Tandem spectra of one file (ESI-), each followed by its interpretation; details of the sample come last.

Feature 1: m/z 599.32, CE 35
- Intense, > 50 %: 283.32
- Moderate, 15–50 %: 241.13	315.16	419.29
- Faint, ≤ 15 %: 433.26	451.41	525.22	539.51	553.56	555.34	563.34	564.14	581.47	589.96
Tentative composition C27H52O12P-. A better scan would help confirm this. Eluted at 3672 s.

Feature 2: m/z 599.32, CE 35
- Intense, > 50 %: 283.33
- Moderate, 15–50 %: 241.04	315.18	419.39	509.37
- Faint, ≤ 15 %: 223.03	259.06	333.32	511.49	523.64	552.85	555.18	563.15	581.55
Tentative composition C27H52O12P-. A better scan would help confirm this. Eluted at 3675 s.

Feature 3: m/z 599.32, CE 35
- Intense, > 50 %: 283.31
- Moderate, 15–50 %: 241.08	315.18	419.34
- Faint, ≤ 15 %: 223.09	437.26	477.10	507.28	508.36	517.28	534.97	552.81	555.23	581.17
Tentative composition C27H52O12P-. A better scan would help confirm this. Eluted at 3678 s.

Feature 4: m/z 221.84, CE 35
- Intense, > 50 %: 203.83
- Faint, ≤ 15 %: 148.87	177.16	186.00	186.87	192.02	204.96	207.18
Likely inorganic or metal-containing ion. Eluted at 3751 s.

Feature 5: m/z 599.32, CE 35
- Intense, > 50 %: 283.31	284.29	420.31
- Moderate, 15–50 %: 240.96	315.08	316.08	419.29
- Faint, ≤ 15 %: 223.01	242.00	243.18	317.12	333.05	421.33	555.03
Tentative composition C27H52O12P-. A better scan would help confirm this. Eluted at 3852 s.

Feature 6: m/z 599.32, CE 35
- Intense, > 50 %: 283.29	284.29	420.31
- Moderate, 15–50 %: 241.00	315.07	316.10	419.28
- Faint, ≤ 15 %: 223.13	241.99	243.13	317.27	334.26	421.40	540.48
Tentative composition C27H52O12P-. A better scan would help confirm this. Eluted at 3855 s.

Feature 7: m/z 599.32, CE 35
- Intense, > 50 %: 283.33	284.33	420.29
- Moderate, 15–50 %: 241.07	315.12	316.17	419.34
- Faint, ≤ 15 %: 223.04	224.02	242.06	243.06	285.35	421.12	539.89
Tentative composition C27H52O12P-. A better scan would help confirm this. Eluted at 3858 s.

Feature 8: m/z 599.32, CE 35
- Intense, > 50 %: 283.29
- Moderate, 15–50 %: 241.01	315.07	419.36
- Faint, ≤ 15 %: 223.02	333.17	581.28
Tentative composition C27H52O12P-. A better scan would help confirm this. Eluted at 3861 s.

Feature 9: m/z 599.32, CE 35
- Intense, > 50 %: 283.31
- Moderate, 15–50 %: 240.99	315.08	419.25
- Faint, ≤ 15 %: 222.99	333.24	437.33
Tentative composition C27H52O12P-. A better scan would help confirm this. Eluted at 3866 s.

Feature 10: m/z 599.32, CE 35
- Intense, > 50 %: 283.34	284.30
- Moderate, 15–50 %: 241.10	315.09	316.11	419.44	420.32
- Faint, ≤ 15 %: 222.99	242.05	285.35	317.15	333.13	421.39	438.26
Tentative composition C27H52O12P-. A better scan would help confirm this. Eluted at 3881 s.

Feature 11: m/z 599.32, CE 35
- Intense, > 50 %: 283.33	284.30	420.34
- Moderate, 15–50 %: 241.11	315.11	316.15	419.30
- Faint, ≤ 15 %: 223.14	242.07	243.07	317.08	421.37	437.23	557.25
Tentative composition C27H52O12P-. A better scan would help confirm this. Eluted at 3884 s.

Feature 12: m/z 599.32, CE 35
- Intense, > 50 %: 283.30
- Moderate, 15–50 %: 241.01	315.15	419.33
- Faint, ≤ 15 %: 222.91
A weak lead: LPI 18:0, C27H53O12P, [M-H]-. A better scan would help confirm this. Eluted at 3887 s.

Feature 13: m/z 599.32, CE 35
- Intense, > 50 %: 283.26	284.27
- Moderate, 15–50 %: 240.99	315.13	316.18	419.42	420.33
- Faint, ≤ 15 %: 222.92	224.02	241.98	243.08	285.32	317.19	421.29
Tentative composition C27H52O12P-. Eluted at 3887 s.

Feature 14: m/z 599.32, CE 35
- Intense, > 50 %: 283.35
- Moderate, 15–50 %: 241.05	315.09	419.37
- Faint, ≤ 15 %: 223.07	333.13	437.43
Tentative composition C27H52O12P-. A better scan would help confirm this. Eluted at 3892 s.

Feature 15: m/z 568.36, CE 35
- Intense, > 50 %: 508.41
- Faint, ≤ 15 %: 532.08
Tentative composition C27H55NO9P-. A better scan would help confirm this. Eluted at 3937 s.

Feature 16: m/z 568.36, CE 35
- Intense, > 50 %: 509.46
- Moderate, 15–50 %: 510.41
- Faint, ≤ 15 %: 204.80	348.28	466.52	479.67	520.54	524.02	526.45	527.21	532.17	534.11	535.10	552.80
Tentative composition C27H55NO9P-. Eluted at 3946 s.

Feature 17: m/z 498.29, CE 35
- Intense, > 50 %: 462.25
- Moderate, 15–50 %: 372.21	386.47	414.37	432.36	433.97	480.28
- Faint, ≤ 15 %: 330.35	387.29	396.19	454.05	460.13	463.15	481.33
Tentative composition C26H44NO6S-. Eluted at 3997 s.

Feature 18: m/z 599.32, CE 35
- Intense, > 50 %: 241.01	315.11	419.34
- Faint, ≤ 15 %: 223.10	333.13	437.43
Tentative composition C27H52O12P-. Eluted at 4000 s.

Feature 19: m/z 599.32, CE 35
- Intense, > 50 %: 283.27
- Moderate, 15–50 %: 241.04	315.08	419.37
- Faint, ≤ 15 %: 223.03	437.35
A weak lead: LPI 18:0, C27H53O12P, [M-H]-. Eluted at 4023 s.

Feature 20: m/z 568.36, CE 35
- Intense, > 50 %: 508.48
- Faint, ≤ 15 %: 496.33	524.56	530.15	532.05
Tentative composition C27H55NO9P-. Eluted at 4044 s.

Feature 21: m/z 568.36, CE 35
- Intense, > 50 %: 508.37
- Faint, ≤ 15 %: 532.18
Tentative composition C27H55NO9P-. A better scan would help confirm this. Eluted at 4069 s.

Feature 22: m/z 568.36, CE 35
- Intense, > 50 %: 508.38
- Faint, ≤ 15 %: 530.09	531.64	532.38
Tentative composition C27H55NO9P-. Eluted at 4072 s.

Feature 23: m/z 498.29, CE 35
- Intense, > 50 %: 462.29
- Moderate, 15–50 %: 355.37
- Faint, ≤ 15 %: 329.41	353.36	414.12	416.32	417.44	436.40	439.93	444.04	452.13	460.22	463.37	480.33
Tentative composition C26H44NO6S-. Eluted at 4080 s.

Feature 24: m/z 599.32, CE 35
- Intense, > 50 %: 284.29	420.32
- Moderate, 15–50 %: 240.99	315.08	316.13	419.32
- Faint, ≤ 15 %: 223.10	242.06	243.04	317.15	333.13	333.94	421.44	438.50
Tentative composition C27H52O12P-. A better scan would help confirm this. Eluted at 4095 s.

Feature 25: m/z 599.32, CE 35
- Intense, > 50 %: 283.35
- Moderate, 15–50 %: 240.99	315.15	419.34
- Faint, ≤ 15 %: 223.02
Tentative composition C27H52O12P-. A better scan would help confirm this. Eluted at 4097 s.

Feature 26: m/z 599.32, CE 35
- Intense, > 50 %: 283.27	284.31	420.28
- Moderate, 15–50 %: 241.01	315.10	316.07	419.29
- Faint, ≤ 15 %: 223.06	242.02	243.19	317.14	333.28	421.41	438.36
A weak lead: LPI 18:0, C27H53O12P, [M-H]-. Eluted at 4098 s.

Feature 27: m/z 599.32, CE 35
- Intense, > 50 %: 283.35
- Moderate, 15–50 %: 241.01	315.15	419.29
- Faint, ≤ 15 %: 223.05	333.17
Tentative composition C27H52O12P-. A better scan would help confirm this. Eluted at 4099 s.

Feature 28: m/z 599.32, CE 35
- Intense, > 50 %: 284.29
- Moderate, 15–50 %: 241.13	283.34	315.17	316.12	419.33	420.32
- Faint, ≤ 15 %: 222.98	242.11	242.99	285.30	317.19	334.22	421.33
Tentative composition C27H52O12P-. A better scan would help confirm this. Eluted at 4099 s.

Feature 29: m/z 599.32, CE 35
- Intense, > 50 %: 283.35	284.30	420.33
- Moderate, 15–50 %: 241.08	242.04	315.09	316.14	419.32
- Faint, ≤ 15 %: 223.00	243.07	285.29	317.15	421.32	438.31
Ion formula C27H52O12P-; adduct and structure open. A better scan would help confirm this. Eluted at 4148 s.

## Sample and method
Listed for the study as a whole: food metagenome, blank sample
Acquired on: LTQ-FT (Thermo Fisher Scientific)
This injection: organism: food metagenome; food: Pork sausage Vienna
Project: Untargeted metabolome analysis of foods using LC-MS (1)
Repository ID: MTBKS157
